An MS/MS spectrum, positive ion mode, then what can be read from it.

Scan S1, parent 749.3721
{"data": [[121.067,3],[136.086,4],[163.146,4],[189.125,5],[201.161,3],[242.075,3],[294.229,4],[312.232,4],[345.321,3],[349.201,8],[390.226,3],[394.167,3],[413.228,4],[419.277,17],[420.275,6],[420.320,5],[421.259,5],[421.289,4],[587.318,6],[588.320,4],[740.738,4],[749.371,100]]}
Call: Neutral losses: C6H10O5 to 587.318. tR 6.0 min.

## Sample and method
Sample origin: Porites
Mass spectrometer: maXis
Study design: Coral (Porites) samples were collected to allow 3D visualization of the coral metabolome.
This injection: material: coral tissue
Dataset: 3D Coral Metabolomics
